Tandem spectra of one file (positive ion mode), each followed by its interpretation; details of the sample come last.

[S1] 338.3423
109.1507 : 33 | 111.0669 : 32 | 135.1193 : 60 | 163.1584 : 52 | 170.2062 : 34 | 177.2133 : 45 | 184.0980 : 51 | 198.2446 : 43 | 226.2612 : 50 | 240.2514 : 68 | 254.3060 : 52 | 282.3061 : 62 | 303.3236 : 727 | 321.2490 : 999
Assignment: The ion is C22H44NO+. This scan alone may not settle the call. Much of the strong signal is not assigned to this ion. tR 41.5 min. Collision energy 35.

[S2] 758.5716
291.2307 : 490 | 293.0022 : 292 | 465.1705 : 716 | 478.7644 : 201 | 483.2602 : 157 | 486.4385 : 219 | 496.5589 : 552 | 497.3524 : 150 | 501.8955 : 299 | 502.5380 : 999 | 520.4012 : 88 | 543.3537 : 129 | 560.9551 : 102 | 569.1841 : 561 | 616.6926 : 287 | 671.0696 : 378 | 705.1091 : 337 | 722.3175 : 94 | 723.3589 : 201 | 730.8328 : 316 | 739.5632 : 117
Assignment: Best ion formula, uncertain: C42H81NO8P+. Much of the strong signal is not assigned to this ion. tR 41.6 min. Collision energy 35.

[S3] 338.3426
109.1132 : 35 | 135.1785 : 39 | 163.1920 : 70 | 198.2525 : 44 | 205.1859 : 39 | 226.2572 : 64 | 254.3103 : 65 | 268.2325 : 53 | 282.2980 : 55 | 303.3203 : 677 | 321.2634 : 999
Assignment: The ion is C22H44NO+. This scan alone may not settle the call. Much of the strong signal is not assigned to this ion. tR 41.6 min. Collision energy 35.

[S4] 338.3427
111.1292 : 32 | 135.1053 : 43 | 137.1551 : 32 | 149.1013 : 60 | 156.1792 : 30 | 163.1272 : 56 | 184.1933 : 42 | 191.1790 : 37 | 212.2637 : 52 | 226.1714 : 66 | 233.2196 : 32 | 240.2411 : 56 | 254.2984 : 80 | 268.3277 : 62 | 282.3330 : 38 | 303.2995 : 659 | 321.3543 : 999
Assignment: The ion is C22H44NO+. This scan alone may not settle the call. Much of the strong signal is not assigned to this ion. tR 41.6 min. Collision energy 35.

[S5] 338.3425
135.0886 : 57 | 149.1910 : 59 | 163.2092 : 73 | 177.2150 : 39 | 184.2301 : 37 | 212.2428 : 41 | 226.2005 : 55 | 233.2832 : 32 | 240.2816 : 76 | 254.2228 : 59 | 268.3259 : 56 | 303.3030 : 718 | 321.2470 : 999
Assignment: The ion is C22H44NO+. This scan alone may not settle the call. Much of the strong signal is not assigned to this ion. tR 41.6 min. Collision energy 35.

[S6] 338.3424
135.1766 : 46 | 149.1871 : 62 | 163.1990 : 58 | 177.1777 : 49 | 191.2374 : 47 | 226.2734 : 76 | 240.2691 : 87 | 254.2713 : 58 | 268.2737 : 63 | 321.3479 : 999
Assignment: The ion is C22H44NO+. This scan alone may not settle the call. Much of the strong signal is not assigned to this ion. tR 41.7 min. Collision energy 35.

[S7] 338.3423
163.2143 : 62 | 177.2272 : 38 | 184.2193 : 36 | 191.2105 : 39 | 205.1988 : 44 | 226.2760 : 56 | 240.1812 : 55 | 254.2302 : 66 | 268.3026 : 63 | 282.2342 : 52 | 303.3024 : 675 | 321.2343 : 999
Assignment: The ion is C22H44NO+. This scan alone may not settle the call. Much of the strong signal is not assigned to this ion. tR 41.7 min. Collision energy 35.

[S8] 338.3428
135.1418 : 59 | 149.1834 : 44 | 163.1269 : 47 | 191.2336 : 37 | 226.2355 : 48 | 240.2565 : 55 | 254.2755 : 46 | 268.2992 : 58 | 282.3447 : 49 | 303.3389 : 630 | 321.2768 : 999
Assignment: The ion is C22H44NO+. This scan alone may not settle the call. Much of the strong signal is not assigned to this ion. tR 41.7 min. Collision energy 35.

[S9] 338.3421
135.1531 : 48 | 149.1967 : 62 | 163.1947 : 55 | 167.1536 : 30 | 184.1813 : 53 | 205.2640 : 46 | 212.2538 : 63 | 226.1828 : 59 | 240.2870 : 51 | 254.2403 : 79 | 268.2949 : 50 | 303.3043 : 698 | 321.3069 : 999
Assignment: Precursor loses H2O + NH3 to 303.3043. The ion is C22H44NO+. This scan alone may not settle the call. Much of the strong signal is not assigned to this ion. tR 41.7 min. Collision energy 35.

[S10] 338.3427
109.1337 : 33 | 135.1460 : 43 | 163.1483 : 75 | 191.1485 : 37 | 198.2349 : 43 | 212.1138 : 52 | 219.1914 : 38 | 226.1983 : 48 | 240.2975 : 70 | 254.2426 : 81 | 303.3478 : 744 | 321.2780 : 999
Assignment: The ion is C22H44NO+. This scan alone may not settle the call. Much of the strong signal is not assigned to this ion. tR 41.8 min. Collision energy 35.

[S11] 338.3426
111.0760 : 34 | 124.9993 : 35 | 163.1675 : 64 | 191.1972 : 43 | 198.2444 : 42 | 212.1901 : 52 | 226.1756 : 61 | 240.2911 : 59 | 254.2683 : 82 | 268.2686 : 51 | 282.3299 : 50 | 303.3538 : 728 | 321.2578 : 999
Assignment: The ion is C22H44NO+. This scan alone may not settle the call. Much of the strong signal is not assigned to this ion. tR 41.8 min. Collision energy 35.

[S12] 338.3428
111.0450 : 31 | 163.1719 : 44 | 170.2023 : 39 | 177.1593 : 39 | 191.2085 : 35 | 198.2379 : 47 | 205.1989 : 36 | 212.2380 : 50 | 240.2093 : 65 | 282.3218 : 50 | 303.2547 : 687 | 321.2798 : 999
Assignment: The ion is C22H44NO+. This scan alone may not settle the call. Much of the strong signal is not assigned to this ion. tR 41.8 min. Collision energy 35.

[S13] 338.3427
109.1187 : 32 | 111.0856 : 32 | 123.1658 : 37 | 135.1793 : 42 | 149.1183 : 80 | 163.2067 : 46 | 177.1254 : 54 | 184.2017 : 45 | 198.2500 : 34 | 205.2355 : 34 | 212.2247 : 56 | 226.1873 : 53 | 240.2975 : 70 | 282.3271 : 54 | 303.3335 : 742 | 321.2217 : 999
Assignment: The ion is C22H44NO+. This scan alone may not settle the call. Much of the strong signal is not assigned to this ion. tR 41.9 min. Collision energy 35.

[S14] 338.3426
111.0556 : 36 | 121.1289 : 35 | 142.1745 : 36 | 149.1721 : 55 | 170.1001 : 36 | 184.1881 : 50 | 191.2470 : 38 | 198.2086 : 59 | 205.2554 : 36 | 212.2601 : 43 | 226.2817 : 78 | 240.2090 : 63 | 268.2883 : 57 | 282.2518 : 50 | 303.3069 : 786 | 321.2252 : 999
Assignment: Precursor loses H2O + NH3 to 303.3069. The ion is C22H44NO+. This scan alone may not settle the call. Much of the strong signal is not assigned to this ion. tR 41.9 min. Collision energy 35.

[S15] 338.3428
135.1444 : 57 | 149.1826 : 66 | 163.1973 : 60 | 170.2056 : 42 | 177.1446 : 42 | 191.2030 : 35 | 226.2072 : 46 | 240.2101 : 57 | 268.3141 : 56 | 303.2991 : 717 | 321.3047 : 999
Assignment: The ion is C22H44NO+. This scan alone may not settle the call. tR 41.9 min. Collision energy 35.

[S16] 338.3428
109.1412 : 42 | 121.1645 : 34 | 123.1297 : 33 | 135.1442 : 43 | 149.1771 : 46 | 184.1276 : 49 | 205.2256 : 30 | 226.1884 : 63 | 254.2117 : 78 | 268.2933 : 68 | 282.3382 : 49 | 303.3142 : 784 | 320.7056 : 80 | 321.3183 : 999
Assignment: Precursor loses NH3 to 321.3183. The ion is C22H44NO+. This scan alone may not settle the call. tR 41.9 min. Collision energy 35.

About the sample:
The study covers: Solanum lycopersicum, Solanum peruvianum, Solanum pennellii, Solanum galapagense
MS platform: LTQ-FT (Thermo Fisher Scientific)
This injection: cultivar: LA1589; organism: Solanum pimpinellifolium; tissue: fruit
Title: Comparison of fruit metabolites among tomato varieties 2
